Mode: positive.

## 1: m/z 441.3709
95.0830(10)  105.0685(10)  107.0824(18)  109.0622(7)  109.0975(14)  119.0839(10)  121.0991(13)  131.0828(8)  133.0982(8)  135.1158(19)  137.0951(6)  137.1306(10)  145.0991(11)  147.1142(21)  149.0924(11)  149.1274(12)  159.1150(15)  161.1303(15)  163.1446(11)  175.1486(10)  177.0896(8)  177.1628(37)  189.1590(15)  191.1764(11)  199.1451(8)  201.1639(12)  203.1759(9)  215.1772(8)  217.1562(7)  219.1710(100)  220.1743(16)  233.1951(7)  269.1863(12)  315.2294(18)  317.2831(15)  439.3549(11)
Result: The ion is C30H49O2+. A better scan would help confirm this. Much of the strong signal is not assigned to this ion. Eluted at 7.8 min.

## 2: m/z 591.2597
460.2245(6)  461.2339(6)  472.2280(3)  473.2262(3)  487.2432(4)  492.2520(3)  503.2415(4)  505.2209(4)[C31H29N4O3+ (C4H6O2 lost)]  531.2372(88)[C33H31N4O3+ (C2H4O2 lost)]  532.2412(36)  533.2519(53)[C33H33N4O3+ (C2H2O2 lost)]  534.2581(16)  565.2779(4)  589.4409(4)  591.2598(100)[precursor]
Result: Ion C35H35N4O5+, likely [M+H]+ of C35H34N4O5; structure open. A better scan would help confirm this. Confidence 0.72. Eluted at 7.8 min.

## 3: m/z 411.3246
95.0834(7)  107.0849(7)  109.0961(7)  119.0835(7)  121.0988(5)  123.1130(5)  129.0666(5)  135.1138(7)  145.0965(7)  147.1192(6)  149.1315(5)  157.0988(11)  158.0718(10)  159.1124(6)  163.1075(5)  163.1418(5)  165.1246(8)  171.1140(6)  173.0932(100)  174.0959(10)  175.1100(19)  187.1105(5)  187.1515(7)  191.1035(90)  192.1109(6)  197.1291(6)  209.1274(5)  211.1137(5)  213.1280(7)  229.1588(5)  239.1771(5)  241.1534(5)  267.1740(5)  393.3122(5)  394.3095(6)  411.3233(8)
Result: The ion is C28H43O2+. A better scan would help confirm this. Much of the strong signal is not assigned to this ion. Eluted at 7.8 min.

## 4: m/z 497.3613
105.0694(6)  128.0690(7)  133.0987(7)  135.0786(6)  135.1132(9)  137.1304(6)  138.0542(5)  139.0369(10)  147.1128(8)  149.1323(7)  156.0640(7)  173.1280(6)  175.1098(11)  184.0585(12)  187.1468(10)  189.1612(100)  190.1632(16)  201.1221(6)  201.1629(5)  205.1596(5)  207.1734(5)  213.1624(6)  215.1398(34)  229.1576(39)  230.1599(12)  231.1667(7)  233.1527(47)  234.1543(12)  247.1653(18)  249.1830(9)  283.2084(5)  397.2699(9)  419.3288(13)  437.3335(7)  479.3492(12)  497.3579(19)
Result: The ion is C32H49O4+. A better scan would help confirm this. Much of the strong signal is not assigned to this ion. Eluted at 7.8 min.

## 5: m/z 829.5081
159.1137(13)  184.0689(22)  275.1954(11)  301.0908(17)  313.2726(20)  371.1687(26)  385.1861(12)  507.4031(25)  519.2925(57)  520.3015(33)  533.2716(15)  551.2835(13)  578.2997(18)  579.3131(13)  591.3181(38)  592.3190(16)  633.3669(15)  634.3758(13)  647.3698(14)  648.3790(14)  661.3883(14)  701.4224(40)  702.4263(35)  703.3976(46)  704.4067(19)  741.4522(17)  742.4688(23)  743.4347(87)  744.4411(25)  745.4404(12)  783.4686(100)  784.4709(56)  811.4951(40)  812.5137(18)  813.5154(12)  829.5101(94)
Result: Mass differences fit H2O to 811.4951, C2H6O to 783.4686. Formula: undetermined. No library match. Eluted at 7.8 min.

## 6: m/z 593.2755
95.0798(2)  109.0988(2)  120.0909(2)  123.1145(2)  131.0843(2)  133.1051(2)  145.0969(3)[C6H13N2O2+]  147.1148(2)  149.1302(3)  157.1005(2)[C12H13+]  159.1167(3)[C12H15+]  231.2089(2)  242.1961(2)  251.1407(2)  257.1731(2)  259.2075(2)  313.2689(4)  363.2708(3)  428.3643(3)  447.2124(3)  460.2208(4)[C27H30N3O4+ (C8H7NO lost)]  461.2308(5)  473.2336(2)  493.2570(3)  495.4003(2)  505.2297(5)  531.2308(2)  532.2531(2)  533.2537(35)[C33H33N4O3+ (C2H4O2 lost)]  534.2575(12)  535.2539(3)  565.2791(2)[C34H37N4O4+ (CO lost)]  590.4332(2)  591.2606(6)  591.3734(2)  593.2737(100)[precursor]
Result: Ion formula probably C35H37N4O5+. A better scan would help confirm this. Confidence 0.80. Eluted at 7.8 min.

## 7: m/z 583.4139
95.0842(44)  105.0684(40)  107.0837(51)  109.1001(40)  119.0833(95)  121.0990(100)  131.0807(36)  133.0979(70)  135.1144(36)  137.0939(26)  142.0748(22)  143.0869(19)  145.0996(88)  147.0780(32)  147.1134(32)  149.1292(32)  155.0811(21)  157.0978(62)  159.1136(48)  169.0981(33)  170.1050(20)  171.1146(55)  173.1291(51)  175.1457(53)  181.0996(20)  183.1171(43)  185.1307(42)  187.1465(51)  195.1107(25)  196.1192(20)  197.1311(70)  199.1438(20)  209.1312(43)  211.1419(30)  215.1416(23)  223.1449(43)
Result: The ion is C40H55O3+. Much of the strong signal is not assigned to this ion. Eluted at 7.9 min.

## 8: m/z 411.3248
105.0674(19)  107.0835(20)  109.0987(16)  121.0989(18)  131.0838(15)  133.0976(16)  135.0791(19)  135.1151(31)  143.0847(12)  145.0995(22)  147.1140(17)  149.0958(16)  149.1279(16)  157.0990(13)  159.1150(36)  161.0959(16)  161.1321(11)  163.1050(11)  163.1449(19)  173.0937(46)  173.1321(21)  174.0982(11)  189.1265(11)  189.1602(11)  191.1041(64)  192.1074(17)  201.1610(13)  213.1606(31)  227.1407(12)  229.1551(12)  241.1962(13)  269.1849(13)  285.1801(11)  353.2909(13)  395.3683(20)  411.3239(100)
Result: Ion formula probably C28H43O2+. Much of the strong signal is not assigned to this ion. Eluted at 8.0 min.

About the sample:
Organism: Atta texana
Instrument: maXis
Run details: material: fungus garden; method: C18 reversed phase LC, maXis Q-TOF, ESI positive; extract: dichloromethane-methanol (2:1); setting: fungus garden layer A
Title: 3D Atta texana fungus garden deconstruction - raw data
